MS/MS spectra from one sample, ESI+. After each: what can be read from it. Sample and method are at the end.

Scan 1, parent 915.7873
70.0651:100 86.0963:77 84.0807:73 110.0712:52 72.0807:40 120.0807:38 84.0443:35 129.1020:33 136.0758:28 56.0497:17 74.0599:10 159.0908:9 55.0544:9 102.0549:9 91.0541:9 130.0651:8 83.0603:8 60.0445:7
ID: By mass alone: 136.0758 C8H10NO+, 130.0651 C9H8N+, 129.1020 C6H13N2O+, 120.0807 C8H10N+, 110.0712 C5H8N3+, 102.0549 C4H8NO2+, 91.0541 C7H7+, 86.0963 C5H12N+, 84.0807 C5H10N+, 84.0443 C4H6NO+, 83.0603 C4H7N2+, 74.0599 C3H8NO+, 72.0807 C4H10N+, 70.0651 C4H8N+, 60.0445 C2H6NO+, 56.0497 C3H6N+, 55.0544 C4H7+. Commonly read as 136.0758 (tyrosine immonium), 120.0807 (phenylalanine immonium), 110.0712 (histidine immonium), though other structures fit. Retention 301 s.

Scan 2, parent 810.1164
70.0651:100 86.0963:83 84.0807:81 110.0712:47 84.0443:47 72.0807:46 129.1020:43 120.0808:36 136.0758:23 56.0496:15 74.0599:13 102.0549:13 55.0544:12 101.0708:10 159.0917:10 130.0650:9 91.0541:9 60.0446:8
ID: By mass alone: 159.0917 C10H11N2+, 136.0758 C8H10NO+, 130.0650 C9H8N+, 129.1020 C6H13N2O+, 120.0808 C8H10N+, 110.0712 C5H8N3+, 102.0549 C4H8NO2+, 101.0708 C4H9N2O+, 91.0541 C7H7+, 86.0963 C5H12N+, 84.0807 C5H10N+, 84.0443 C4H6NO+, 74.0599 C3H8NO+, 72.0807 C4H10N+, 70.0651 C4H8N+, 60.0446 C2H6NO+, 56.0496 C3H6N+, 55.0544 C4H7+. Commonly read as 136.0758 (tyrosine immonium), 120.0808 (phenylalanine immonium), 110.0712 (histidine immonium), though other structures fit. Retention 301 s.

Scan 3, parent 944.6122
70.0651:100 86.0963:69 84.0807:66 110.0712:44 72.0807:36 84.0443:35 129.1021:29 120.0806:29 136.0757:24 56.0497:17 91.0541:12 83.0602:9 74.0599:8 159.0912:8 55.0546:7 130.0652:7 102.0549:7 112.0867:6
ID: By mass alone: 159.0912 C10H11N2+, 136.0757 C8H10NO+, 130.0652 C9H8N+, 129.1021 C6H13N2O+, 120.0806 C8H10N+, 112.0867 C5H10N3+, 110.0712 C5H8N3+, 102.0549 C4H8NO2+, 91.0541 C7H7+, 86.0963 C5H12N+, 84.0807 C5H10N+, 84.0443 C4H6NO+, 83.0602 C4H7N2+, 74.0599 C3H8NO+, 72.0807 C4H10N+, 70.0651 C4H8N+, 56.0497 C3H6N+, 55.0546 C4H7+. Commonly read as 136.0757 (tyrosine immonium), 120.0806 (phenylalanine immonium), 110.0712 (histidine immonium), though other structures fit. Retention 302 s.

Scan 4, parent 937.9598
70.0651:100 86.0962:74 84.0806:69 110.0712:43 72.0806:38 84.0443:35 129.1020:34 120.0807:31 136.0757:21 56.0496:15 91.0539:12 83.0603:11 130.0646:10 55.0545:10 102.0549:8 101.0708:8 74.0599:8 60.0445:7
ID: By mass alone: 136.0757 C8H10NO+, 130.0646 C9H8N+, 129.1020 C6H13N2O+, 120.0807 C8H10N+, 110.0712 C5H8N3+, 102.0549 C4H8NO2+, 101.0708 C4H9N2O+, 91.0539 C7H7+, 86.0962 C5H12N+, 84.0806 C5H10N+, 84.0443 C4H6NO+, 83.0603 C4H7N2+, 74.0599 C3H8NO+, 72.0806 C4H10N+, 70.0651 C4H8N+, 60.0445 C2H6NO+, 56.0496 C3H6N+, 55.0545 C4H7+. Commonly read as 136.0757 (tyrosine immonium), 120.0807 (phenylalanine immonium), 110.0712 (histidine immonium), though other structures fit. Retention 302 s.

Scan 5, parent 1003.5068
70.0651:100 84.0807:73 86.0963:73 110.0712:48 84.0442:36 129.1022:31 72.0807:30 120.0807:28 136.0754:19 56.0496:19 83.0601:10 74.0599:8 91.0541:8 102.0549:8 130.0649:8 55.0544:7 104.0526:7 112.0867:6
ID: By mass alone: 136.0754 C8H10NO+, 130.0649 C9H8N+, 129.1022 C6H13N2O+, 120.0807 C8H10N+, 112.0867 C5H10N3+, 110.0712 C5H8N3+, 102.0549 C4H8NO2+, 91.0541 C7H7+, 86.0963 C5H12N+, 84.0807 C5H10N+, 84.0442 C4H6NO+, 83.0601 C4H7N2+, 74.0599 C3H8NO+, 72.0807 C4H10N+, 70.0651 C4H8N+, 56.0496 C3H6N+, 55.0544 C4H7+. Commonly read as 136.0754 (tyrosine immonium), 120.0807 (phenylalanine immonium), 110.0712 (histidine immonium), though other structures fit. Retention 303 s.

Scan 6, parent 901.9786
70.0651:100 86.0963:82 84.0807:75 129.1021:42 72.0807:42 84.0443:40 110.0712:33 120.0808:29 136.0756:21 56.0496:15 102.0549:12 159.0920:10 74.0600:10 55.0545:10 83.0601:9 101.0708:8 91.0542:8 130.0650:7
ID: By mass alone: 159.0920 C10H11N2+, 136.0756 C8H10NO+, 130.0650 C9H8N+, 129.1021 C6H13N2O+, 120.0808 C8H10N+, 110.0712 C5H8N3+, 102.0549 C4H8NO2+, 101.0708 C4H9N2O+, 91.0542 C7H7+, 86.0963 C5H12N+, 84.0807 C5H10N+, 84.0443 C4H6NO+, 83.0601 C4H7N2+, 74.0600 C3H8NO+, 72.0807 C4H10N+, 70.0651 C4H8N+, 56.0496 C3H6N+, 55.0545 C4H7+. Commonly read as 136.0756 (tyrosine immonium), 120.0808 (phenylalanine immonium), 110.0712 (histidine immonium), though other structures fit. Retention 303 s.

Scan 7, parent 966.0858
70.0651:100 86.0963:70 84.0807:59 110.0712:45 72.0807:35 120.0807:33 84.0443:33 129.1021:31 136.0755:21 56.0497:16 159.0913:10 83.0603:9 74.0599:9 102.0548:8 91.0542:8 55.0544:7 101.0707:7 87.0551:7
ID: By mass alone: 159.0913 C10H11N2+, 136.0755 C8H10NO+, 129.1021 C6H13N2O+, 120.0807 C8H10N+, 110.0712 C5H8N3+, 102.0548 C4H8NO2+, 101.0707 C4H9N2O+, 91.0542 C7H7+, 87.0551 C3H7N2O+, 86.0963 C5H12N+, 84.0807 C5H10N+, 84.0443 C4H6NO+, 83.0603 C4H7N2+, 74.0599 C3H8NO+, 72.0807 C4H10N+, 70.0651 C4H8N+, 56.0497 C3H6N+, 55.0544 C4H7+. Commonly read as 136.0755 (tyrosine immonium), 120.0807 (phenylalanine immonium), 110.0712 (histidine immonium), though other structures fit. Retention 303 s.

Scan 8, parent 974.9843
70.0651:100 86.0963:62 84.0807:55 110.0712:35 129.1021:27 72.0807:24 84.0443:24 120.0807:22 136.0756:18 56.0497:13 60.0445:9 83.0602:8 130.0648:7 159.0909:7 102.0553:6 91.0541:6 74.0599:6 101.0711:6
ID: By mass alone: 159.0909 C10H11N2+, 136.0756 C8H10NO+, 130.0648 C9H8N+, 129.1021 C6H13N2O+, 120.0807 C8H10N+, 110.0712 C5H8N3+, 102.0553 C4H8NO2+, 101.0711 C4H9N2O+, 91.0541 C7H7+, 86.0963 C5H12N+, 84.0807 C5H10N+, 84.0443 C4H6NO+, 83.0602 C4H7N2+, 74.0599 C3H8NO+, 72.0807 C4H10N+, 70.0651 C4H8N+, 60.0445 C2H6NO+, 56.0497 C3H6N+. Commonly read as 136.0756 (tyrosine immonium), 120.0807 (phenylalanine immonium), 110.0712 (histidine immonium), though other structures fit. Retention 303 s.

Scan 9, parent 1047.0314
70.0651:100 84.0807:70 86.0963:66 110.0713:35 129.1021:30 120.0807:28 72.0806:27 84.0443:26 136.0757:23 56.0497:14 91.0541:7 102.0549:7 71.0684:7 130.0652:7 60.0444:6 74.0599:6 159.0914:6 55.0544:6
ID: By mass alone: 159.0914 C10H11N2+, 136.0757 C8H10NO+, 130.0652 C9H8N+, 129.1021 C6H13N2O+, 120.0807 C8H10N+, 110.0713 C5H8N3+, 102.0549 C4H8NO2+, 91.0541 C7H7+, 86.0963 C5H12N+, 84.0807 C5H10N+, 84.0443 C4H6NO+, 74.0599 C3H8NO+, 72.0806 C4H10N+, 70.0651 C4H8N+, 60.0444 C2H6NO+, 56.0497 C3H6N+, 55.0544 C4H7+. Commonly read as 136.0757 (tyrosine immonium), 120.0807 (phenylalanine immonium), 110.0713 (histidine immonium), though other structures fit. Retention 304 s.

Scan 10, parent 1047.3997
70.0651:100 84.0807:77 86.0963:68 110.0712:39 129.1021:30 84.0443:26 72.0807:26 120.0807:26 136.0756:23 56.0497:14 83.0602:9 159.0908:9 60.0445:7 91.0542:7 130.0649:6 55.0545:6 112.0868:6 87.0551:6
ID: By mass alone: 136.0756 C8H10NO+, 130.0649 C9H8N+, 129.1021 C6H13N2O+, 120.0807 C8H10N+, 112.0868 C5H10N3+, 110.0712 C5H8N3+, 91.0542 C7H7+, 87.0551 C3H7N2O+, 86.0963 C5H12N+, 84.0807 C5H10N+, 84.0443 C4H6NO+, 83.0602 C4H7N2+, 72.0807 C4H10N+, 70.0651 C4H8N+, 60.0445 C2H6NO+, 56.0497 C3H6N+, 55.0545 C4H7+. Commonly read as 136.0756 (tyrosine immonium), 120.0807 (phenylalanine immonium), 110.0712 (histidine immonium), though other structures fit. Retention 304 s.

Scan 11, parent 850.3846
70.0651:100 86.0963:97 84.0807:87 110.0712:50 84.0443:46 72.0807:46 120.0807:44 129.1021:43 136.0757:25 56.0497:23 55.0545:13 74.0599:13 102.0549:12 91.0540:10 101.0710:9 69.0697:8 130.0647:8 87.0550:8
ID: By mass alone: 136.0757 C8H10NO+, 130.0647 C9H8N+, 129.1021 C6H13N2O+, 120.0807 C8H10N+, 110.0712 C5H8N3+, 102.0549 C4H8NO2+, 101.0710 C4H9N2O+, 91.0540 C7H7+, 87.0550 C3H7N2O+, 86.0963 C5H12N+, 84.0807 C5H10N+, 84.0443 C4H6NO+, 74.0599 C3H8NO+, 72.0807 C4H10N+, 70.0651 C4H8N+, 69.0697 C5H9+, 56.0497 C3H6N+, 55.0545 C4H7+. Commonly read as 136.0757 (tyrosine immonium), 120.0807 (phenylalanine immonium), 110.0712 (histidine immonium), though other structures fit. Retention 304 s.

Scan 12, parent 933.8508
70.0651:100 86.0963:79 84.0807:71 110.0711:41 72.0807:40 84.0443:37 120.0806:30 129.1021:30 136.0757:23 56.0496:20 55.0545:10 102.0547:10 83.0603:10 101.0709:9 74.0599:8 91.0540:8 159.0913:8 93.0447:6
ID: By mass alone: 159.0913 C10H11N2+, 136.0757 C8H10NO+, 129.1021 C6H13N2O+, 120.0806 C8H10N+, 110.0711 C5H8N3+, 102.0547 C4H8NO2+, 101.0709 C4H9N2O+, 93.0447 C5H5N2+, 91.0540 C7H7+, 86.0963 C5H12N+, 84.0807 C5H10N+, 84.0443 C4H6NO+, 83.0603 C4H7N2+, 74.0599 C3H8NO+, 72.0807 C4H10N+, 70.0651 C4H8N+, 56.0496 C3H6N+, 55.0545 C4H7+. Commonly read as 136.0757 (tyrosine immonium), 120.0806 (phenylalanine immonium), 110.0711 (histidine immonium), though other structures fit. Retention 305 s.

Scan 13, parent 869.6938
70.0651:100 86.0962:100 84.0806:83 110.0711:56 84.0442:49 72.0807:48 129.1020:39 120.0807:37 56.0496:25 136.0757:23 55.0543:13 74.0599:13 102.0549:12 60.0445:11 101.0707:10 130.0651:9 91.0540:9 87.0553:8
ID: By mass alone: 136.0757 C8H10NO+, 130.0651 C9H8N+, 129.1020 C6H13N2O+, 120.0807 C8H10N+, 110.0711 C5H8N3+, 102.0549 C4H8NO2+, 101.0707 C4H9N2O+, 91.0540 C7H7+, 87.0553 C3H7N2O+, 86.0962 C5H12N+, 84.0806 C5H10N+, 84.0442 C4H6NO+, 74.0599 C3H8NO+, 72.0807 C4H10N+, 70.0651 C4H8N+, 60.0445 C2H6NO+, 56.0496 C3H6N+, 55.0543 C4H7+. Commonly read as 136.0757 (tyrosine immonium), 120.0807 (phenylalanine immonium), 110.0711 (histidine immonium), though other structures fit. Retention 305 s.

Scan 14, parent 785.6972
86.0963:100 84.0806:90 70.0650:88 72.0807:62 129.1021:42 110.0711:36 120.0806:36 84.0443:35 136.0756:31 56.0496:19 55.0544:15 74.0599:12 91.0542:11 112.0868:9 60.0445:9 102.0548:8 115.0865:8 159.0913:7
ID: By mass alone: 159.0913 C10H11N2+, 136.0756 C8H10NO+, 129.1021 C6H13N2O+, 120.0806 C8H10N+, 115.0865 C5H11N2O+, 112.0868 C5H10N3+, 110.0711 C5H8N3+, 102.0548 C4H8NO2+, 91.0542 C7H7+, 86.0963 C5H12N+, 84.0806 C5H10N+, 84.0443 C4H6NO+, 74.0599 C3H8NO+, 72.0807 C4H10N+, 70.0650 C4H8N+, 60.0445 C2H6NO+, 56.0496 C3H6N+, 55.0544 C4H7+. Commonly read as 136.0756 (tyrosine immonium), 120.0806 (phenylalanine immonium), 110.0711 (histidine immonium), though other structures fit. Retention 305 s.

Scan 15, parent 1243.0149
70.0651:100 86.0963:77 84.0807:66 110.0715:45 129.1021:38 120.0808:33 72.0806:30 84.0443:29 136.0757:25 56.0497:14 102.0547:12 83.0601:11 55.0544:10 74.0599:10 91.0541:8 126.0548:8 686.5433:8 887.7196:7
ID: By mass alone: 136.0757 C8H10NO+, 129.1021 C6H13N2O+, 126.0548 C6H8NO2+, 120.0808 C8H10N+, 102.0547 C4H8NO2+, 91.0541 C7H7+, 86.0963 C5H12N+, 84.0807 C5H10N+, 84.0443 C4H6NO+, 83.0601 C4H7N2+, 74.0599 C3H8NO+, 72.0806 C4H10N+, 70.0651 C4H8N+, 56.0497 C3H6N+, 55.0544 C4H7+. Commonly read as 136.0757 (tyrosine immonium), 120.0808 (phenylalanine immonium), 86.0963 (leucine or isoleucine immonium), though other structures fit. Retention 306 s.

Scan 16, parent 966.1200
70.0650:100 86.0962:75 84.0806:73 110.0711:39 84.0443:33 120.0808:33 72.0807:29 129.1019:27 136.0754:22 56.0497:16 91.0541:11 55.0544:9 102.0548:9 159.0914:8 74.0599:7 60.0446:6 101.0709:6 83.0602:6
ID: By mass alone: 159.0914 C10H11N2+, 136.0754 C8H10NO+, 129.1019 C6H13N2O+, 120.0808 C8H10N+, 110.0711 C5H8N3+, 102.0548 C4H8NO2+, 101.0709 C4H9N2O+, 91.0541 C7H7+, 86.0962 C5H12N+, 84.0806 C5H10N+, 84.0443 C4H6NO+, 83.0602 C4H7N2+, 74.0599 C3H8NO+, 72.0807 C4H10N+, 70.0650 C4H8N+, 60.0446 C2H6NO+, 56.0497 C3H6N+, 55.0544 C4H7+. Commonly read as 136.0754 (tyrosine immonium), 120.0808 (phenylalanine immonium), 110.0711 (histidine immonium), though other structures fit. Retention 307 s.

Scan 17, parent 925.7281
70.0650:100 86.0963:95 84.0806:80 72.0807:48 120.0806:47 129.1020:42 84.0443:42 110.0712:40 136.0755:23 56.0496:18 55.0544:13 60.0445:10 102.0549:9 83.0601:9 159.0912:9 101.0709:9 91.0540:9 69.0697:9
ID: By mass alone: 159.0912 C10H11N2+, 136.0755 C8H10NO+, 129.1020 C6H13N2O+, 120.0806 C8H10N+, 110.0712 C5H8N3+, 102.0549 C4H8NO2+, 101.0709 C4H9N2O+, 91.0540 C7H7+, 86.0963 C5H12N+, 84.0806 C5H10N+, 84.0443 C4H6NO+, 83.0601 C4H7N2+, 72.0807 C4H10N+, 70.0650 C4H8N+, 69.0697 C5H9+, 60.0445 C2H6NO+, 56.0496 C3H6N+, 55.0544 C4H7+. Commonly read as 136.0755 (tyrosine immonium), 120.0806 (phenylalanine immonium), 110.0712 (histidine immonium), though other structures fit. Retention 308 s.

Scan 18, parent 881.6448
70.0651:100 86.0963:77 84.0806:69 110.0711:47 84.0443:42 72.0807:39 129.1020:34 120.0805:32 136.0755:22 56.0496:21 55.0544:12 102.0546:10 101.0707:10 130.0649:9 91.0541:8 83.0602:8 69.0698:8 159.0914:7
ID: By mass alone: 159.0914 C10H11N2+, 136.0755 C8H10NO+, 130.0649 C9H8N+, 129.1020 C6H13N2O+, 120.0805 C8H10N+, 110.0711 C5H8N3+, 102.0546 C4H8NO2+, 101.0707 C4H9N2O+, 91.0541 C7H7+, 86.0963 C5H12N+, 84.0806 C5H10N+, 84.0443 C4H6NO+, 83.0602 C4H7N2+, 72.0807 C4H10N+, 70.0651 C4H8N+, 69.0698 C5H9+, 56.0496 C3H6N+, 55.0544 C4H7+. Commonly read as 136.0755 (tyrosine immonium), 120.0805 (phenylalanine immonium), 110.0711 (histidine immonium), though other structures fit. Retention 310 s.

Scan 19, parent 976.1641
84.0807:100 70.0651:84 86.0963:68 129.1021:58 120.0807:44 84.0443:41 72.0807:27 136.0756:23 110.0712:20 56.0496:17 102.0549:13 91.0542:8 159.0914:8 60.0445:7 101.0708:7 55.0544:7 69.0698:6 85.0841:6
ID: By mass alone: 159.0914 C10H11N2+, 136.0756 C8H10NO+, 129.1021 C6H13N2O+, 120.0807 C8H10N+, 110.0712 C5H8N3+, 102.0549 C4H8NO2+, 101.0708 C4H9N2O+, 91.0542 C7H7+, 86.0963 C5H12N+, 84.0807 C5H10N+, 84.0443 C4H6NO+, 72.0807 C4H10N+, 70.0651 C4H8N+, 69.0698 C5H9+, 60.0445 C2H6NO+, 56.0496 C3H6N+, 55.0544 C4H7+. Commonly read as 136.0756 (tyrosine immonium), 120.0807 (phenylalanine immonium), 110.0712 (histidine immonium), though other structures fit. Retention 311 s.

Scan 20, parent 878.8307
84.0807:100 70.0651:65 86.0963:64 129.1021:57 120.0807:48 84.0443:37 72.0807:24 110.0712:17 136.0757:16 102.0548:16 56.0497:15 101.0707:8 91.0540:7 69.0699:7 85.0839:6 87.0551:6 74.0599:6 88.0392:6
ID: By mass alone: 136.0757 C8H10NO+, 129.1021 C6H13N2O+, 120.0807 C8H10N+, 110.0712 C5H8N3+, 102.0548 C4H8NO2+, 101.0707 C4H9N2O+, 91.0540 C7H7+, 88.0392 C3H6NO2+, 87.0551 C3H7N2O+, 86.0963 C5H12N+, 84.0807 C5H10N+, 84.0443 C4H6NO+, 74.0599 C3H8NO+, 72.0807 C4H10N+, 70.0651 C4H8N+, 69.0699 C5H9+, 56.0497 C3H6N+. Commonly read as 136.0757 (tyrosine immonium), 120.0807 (phenylalanine immonium), 110.0712 (histidine immonium), though other structures fit. Retention 311 s.

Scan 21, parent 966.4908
70.0651:100[C4H8N+] 86.0963:83[C5H12N+] 84.0807:74[C5H10N+] 72.0807:46[C4H10N+] 84.0443:40[C4H6NO+] 110.0711:38 120.0807:35[C8H10N+] 129.1020:35 136.0755:25[C8H10NO+] 56.0496:16[C3H6N+] 91.0542:13[C7H7+] 74.0599:12[C3H8NO+] 55.0544:11[C4H7+] 102.0548:11[C4H8NO2+] 60.0445:9[C2H6NO+] 83.0602:8 159.0914:8 101.0708:7
ID: C46H80NO16S2+; most likely C23H38O8S as [2M+NH4]+. No structure assigned. Another ion of the same compound would help confirm this. Retention 312 s.

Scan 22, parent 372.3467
372.3466:100[C22H46NO3+ (precursor)] 126.0913:31[C7H12NO+] 86.0964:25[C5H12N+] 83.0853:23[C6H11+] 55.0544:19[C4H7+] 340.1741:11 105.0699:8[C8H9+] 69.0696:5[C5H9+] 227.1752:5 58.0653:5[C3H8N+] 81.0696:5[C6H9+] 57.0701:4[C4H9+] 267.2651:4 191.1200:4 146.1169:4[C7H16NO2+] 71.0912:4 271.8721:3 54.0636:3
ID: C22H46NO3+; most likely C22H46NO3 as [M]+. No structure assigned. Retention 313 s.
Structure candidates for C22H46NO3 [M]+, most likely first: C[N+](C)(CCCCCCCCCCO)CCCCCCCCCC(=O)O (in silico), p=0.17; none of these, p=0.83

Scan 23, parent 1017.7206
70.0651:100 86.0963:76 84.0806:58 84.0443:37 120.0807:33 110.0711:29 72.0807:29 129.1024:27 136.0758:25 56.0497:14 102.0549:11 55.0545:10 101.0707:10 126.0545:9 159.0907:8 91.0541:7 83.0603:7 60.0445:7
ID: By mass alone: 136.0758 C8H10NO+, 129.1024 C6H13N2O+, 120.0807 C8H10N+, 110.0711 C5H8N3+, 102.0549 C4H8NO2+, 101.0707 C4H9N2O+, 91.0541 C7H7+, 86.0963 C5H12N+, 84.0806 C5H10N+, 84.0443 C4H6NO+, 83.0603 C4H7N2+, 72.0807 C4H10N+, 70.0651 C4H8N+, 60.0445 C2H6NO+, 56.0497 C3H6N+, 55.0545 C4H7+. Commonly read as 136.0758 (tyrosine immonium), 120.0807 (phenylalanine immonium), 110.0711 (histidine immonium), though other structures fit. Retention 313 s.

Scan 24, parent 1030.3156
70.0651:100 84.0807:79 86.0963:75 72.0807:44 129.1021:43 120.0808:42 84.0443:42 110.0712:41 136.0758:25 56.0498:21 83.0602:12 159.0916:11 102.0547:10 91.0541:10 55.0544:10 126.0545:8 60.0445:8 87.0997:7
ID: By mass alone: 159.0916 C10H11N2+, 136.0758 C8H10NO+, 129.1021 C6H13N2O+, 120.0808 C8H10N+, 110.0712 C5H8N3+, 102.0547 C4H8NO2+, 91.0541 C7H7+, 86.0963 C5H12N+, 84.0807 C5H10N+, 84.0443 C4H6NO+, 83.0602 C4H7N2+, 72.0807 C4H10N+, 70.0651 C4H8N+, 60.0445 C2H6NO+, 56.0498 C3H6N+, 55.0544 C4H7+. Commonly read as 136.0758 (tyrosine immonium), 120.0808 (phenylalanine immonium), 110.0712 (histidine immonium), though other structures fit. Retention 313 s.

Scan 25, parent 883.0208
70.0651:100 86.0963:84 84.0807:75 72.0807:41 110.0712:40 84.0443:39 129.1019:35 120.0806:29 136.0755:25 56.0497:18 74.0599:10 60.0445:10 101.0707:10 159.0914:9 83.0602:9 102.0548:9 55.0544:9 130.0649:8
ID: By mass alone: 159.0914 C10H11N2+, 136.0755 C8H10NO+, 130.0649 C9H8N+, 129.1019 C6H13N2O+, 120.0806 C8H10N+, 110.0712 C5H8N3+, 102.0548 C4H8NO2+, 101.0707 C4H9N2O+, 86.0963 C5H12N+, 84.0807 C5H10N+, 84.0443 C4H6NO+, 83.0602 C4H7N2+, 74.0599 C3H8NO+, 72.0807 C4H10N+, 70.0651 C4H8N+, 60.0445 C2H6NO+, 56.0497 C3H6N+, 55.0544 C4H7+. Commonly read as 136.0755 (tyrosine immonium), 120.0806 (phenylalanine immonium), 110.0712 (histidine immonium), though other structures fit. Retention 314 s.

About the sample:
Sample origin: Mus musculus
MS platform: Q Exactive
Project: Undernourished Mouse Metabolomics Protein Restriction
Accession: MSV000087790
